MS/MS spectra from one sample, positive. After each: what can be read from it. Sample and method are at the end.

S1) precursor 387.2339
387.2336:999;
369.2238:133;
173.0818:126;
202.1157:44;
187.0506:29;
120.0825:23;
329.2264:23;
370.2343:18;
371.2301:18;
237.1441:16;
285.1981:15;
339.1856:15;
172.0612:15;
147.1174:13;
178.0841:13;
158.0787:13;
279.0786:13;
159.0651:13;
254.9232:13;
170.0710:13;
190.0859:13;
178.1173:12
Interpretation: Precursor loses H2O to 369.2238. By mass alone: 147.1174 C11H15+. Retention 227 s.

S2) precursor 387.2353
387.2352:999 C18H36NaO7+ (precursor);
369.2239:217 C18H34NaO6+ (H2O lost);
187.0593:94 C6H12NaO5+;
173.0812:41 C8H13O4+;
329.2270:32;
370.2285:25;
351.2179:23;
202.1138:15;
330.2379:10;
385.2265:9;
267.0935:9;
102.0977:8;
259.0876:8;
281.0431:7;
371.2215:7;
110.1006:7;
380.9871:7;
95.0515:7;
219.0677:7;
353.9676:7;
215.0603:7;
161.0675:6
Interpretation: Likely formula C18H36O7 ([M+Na]+, ion C18H36NaO7+). Class: Fatty Acyls. This scan alone may not settle the call. Retention 228 s.
Candidates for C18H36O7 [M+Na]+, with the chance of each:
[(2R,3R,4R,5S)-2,3,4,5,6-pentahydroxyhexyl] dodecanoate, CCCCCCCCCCCC(=O)OCC(O)C(O)C(O)C(O)CO 14%
CCCCCCCCCCCC(=O)OC(CO)C(O)C(O)C(O)CO 13%
CCCCCCCCCCCC(=O)OC(C(O)CO)C(O)C(O)CO 5%
other 68%

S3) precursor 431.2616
431.2600:999 C20H40NaO8+ (precursor);
413.2502:618 C20H38NaO7+ (H2O lost);
217.1025:206;
202.1059:79;
414.2563:67;
231.0754:58;
415.2595:43;
218.1083:27;
184.0758:25;
149.0981:22;
429.2383:22;
184.1039:21;
285.1837:21;
373.2515:21;
355.0806:19;
147.1133:18;
163.1489:18;
172.0913:18;
310.9117:18;
162.0762:18;
415.9967:18;
120.0819:17
Interpretation: Likely formula C20H40O8 ([M+Na]+, ion C20H40NaO8+). This scan alone may not settle the call. Retention 228 s.

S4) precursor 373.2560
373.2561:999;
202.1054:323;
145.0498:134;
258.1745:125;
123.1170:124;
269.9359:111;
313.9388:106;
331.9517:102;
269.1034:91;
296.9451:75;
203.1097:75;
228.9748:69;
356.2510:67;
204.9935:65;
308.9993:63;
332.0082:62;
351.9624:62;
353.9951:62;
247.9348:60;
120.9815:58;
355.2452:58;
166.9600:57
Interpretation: By mass alone: 123.1170 C9H15+. Retention 228 s.

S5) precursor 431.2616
431.2615:999 C20H40NaO8+ (precursor);
217.1055:213 C8H18NaO5+;
413.2539:167 C20H38NaO7+ (H2O lost);
231.0828:40;
184.0769:22;
414.2624:21;
218.1073:18;
202.1047:15;
121.1066:14;
98.9890:12;
257.1552:11;
110.0599:11;
123.1188:10;
145.0938:10;
212.0814:10;
141.1434:10;
137.1426:10;
192.0990:10;
343.1693:10;
353.0353:10;
127.0770:9;
129.1026:9
Interpretation: Likely formula C20H40O8 ([M+Na]+, ion C20H40NaO8+). Retention 229 s.

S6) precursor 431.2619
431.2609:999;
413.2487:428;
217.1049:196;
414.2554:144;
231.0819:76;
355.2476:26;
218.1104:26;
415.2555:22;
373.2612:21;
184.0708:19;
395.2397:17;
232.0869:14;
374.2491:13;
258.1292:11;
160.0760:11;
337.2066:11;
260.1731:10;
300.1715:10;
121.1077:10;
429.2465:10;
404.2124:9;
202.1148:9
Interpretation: Ion formula probably C20H40NaO8+. This scan alone may not settle the call. Retention 230 s.

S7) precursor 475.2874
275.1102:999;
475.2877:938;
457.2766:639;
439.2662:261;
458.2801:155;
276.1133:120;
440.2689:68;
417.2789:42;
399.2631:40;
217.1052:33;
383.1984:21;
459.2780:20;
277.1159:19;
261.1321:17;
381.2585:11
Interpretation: Precursor loses H2O to 457.2766, 2 H2O to 439.2662. Retention 235 s.

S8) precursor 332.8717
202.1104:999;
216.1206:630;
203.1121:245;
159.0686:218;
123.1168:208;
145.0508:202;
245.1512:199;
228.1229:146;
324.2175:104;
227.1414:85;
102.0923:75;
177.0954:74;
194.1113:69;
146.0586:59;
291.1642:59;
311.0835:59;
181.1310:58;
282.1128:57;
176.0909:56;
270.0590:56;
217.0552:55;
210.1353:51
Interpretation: By mass alone: 123.1168 C9H15+, 102.0923 C5H12NO+. Retention 236 s.

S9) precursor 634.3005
177.0342:999;
306.0834:196 C11H16NO9+;
130.0490:186;
256.0949:183;
293.2093:181 C13H29N2O5+;
288.0680:164;
322.0713:126;
181.0640:122;
231.0405:118 C11H7N2O4+;
178.0209:106 C8H6N2OS+•;
145.0598:104;
232.0560:90;
173.1290:82 C8H17N2O2+;
622.0335:81;
247.0364:80 C11H7N2O5+;
199.0681:68;
209.1116:64 C11H17N2S+;
242.0763:61;
131.0493:60 C9H7O+;
183.1710:59;
130.9355:58;
269.1619:56 C11H25O7+
Interpretation: Ion formula probably C28H48N3O11S+. This scan alone may not settle the call. Retention 241 s.

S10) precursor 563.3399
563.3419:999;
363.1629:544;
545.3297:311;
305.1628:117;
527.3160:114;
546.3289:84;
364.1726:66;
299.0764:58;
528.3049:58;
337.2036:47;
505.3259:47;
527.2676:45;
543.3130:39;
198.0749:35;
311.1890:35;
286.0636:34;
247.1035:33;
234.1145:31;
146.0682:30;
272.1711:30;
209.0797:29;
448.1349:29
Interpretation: Precursor loses H2O to 545.3297, H2O + NH3 to 528.3049. Retention 243 s.

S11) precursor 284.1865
202.1082:999 C9H16NO4+ (C6H10 lost);
123.1175:182 C9H15+ (C6H11NO4 lost);
145.0500:176 C6H9O4+ (C9H17N lost);
102.0951:105;
243.0601:98;
227.1358:79;
228.1225:78 C11H18NO4+ (C4H8 lost);
133.0657:66 C9H9O+ (C6H17NO3 lost);
275.1883:65;
156.1024:60 C8H14NO2+ (C7H12O2 lost);
177.1647:60 C13H21+ (C2H5NO4 lost);
220.0485:55;
169.0949:47;
171.0868:47;
160.0959:47;
171.0276:47;
241.1553:47;
199.0672:46;
245.1534:45;
145.0205:45;
173.0965:45 C12H13O+ (C3H13NO3 lost);
247.0517:44
Interpretation: Ion formula probably C15H26NO4+. Retention 250 s.

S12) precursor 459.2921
275.1100:999 C10H20NaO7+ (C12H24O lost);
441.2823:839 C22H42NaO7+ (H2O lost);
459.2880:442;
442.2858:269;
276.1070:229;
200.1768:77;
241.0766:75;
217.1082:73 C10H17O5+;
285.1857:73;
333.1499:73;
267.0616:70;
291.1675:67;
293.3001:66;
457.2879:64;
178.1690:63;
115.0798:59;
243.0705:59;
383.2571:59;
243.1402:57 C16H19O2+;
157.0985:56;
245.1141:56;
204.1534:55
Interpretation: Likely formula C22H44O8 ([M+Na]+, ion C22H44NaO8+). This scan alone may not settle the call. Retention 295 s.

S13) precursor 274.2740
274.2732:999 C16H36NO2+ (precursor);
256.2632:220 C16H34NO+ (H2O lost);
106.0882:84;
257.2694:58;
230.2479:50 C14H32NO+ (C2H4O lost);
212.2342:34;
145.0489:24;
170.0721:24;
102.0931:20;
98.0637:18;
213.2399:17;
206.0992:15;
107.0878:15;
116.0522:15;
158.0992:14;
202.1102:13;
189.1046:13;
103.0973:12;
136.0114:12;
270.9362:12;
143.0635:11;
143.0863:11
Interpretation: The ion is C16H36NO2+. Retention 296 s.
Candidates, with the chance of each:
Palmitic acid, CCCCCCCCCCCCCCCC(=O)O as [M+NH4]+ 21%
Lauryldiethanolamine, CCCCCCCCCCCCN(CCO)CCO as [M+H]+ 6%
other 73%

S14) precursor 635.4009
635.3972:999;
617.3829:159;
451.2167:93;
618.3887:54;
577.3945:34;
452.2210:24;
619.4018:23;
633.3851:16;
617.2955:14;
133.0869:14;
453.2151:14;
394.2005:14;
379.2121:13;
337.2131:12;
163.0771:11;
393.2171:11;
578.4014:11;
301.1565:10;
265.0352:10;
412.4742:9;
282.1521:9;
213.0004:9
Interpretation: By mass alone: 133.0869 C6H13O3+. Retention 302 s.

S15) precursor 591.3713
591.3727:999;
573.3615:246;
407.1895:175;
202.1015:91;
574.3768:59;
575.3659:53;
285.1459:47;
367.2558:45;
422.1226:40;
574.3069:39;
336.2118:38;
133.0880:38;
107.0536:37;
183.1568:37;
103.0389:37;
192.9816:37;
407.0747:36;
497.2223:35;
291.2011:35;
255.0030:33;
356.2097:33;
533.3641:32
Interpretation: Precursor loses H2O to 573.3615. By mass alone: 103.0389 C4H7O3+. Retention 303 s.

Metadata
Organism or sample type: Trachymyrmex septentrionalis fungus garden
Instrument: maXis
Method: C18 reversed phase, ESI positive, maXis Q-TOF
Extract: dichloromethane:methanol 2:1
Material: fungus garden
Study: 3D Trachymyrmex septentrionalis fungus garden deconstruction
Tags: Trachymyrmex septentrionalis, Fungus garden
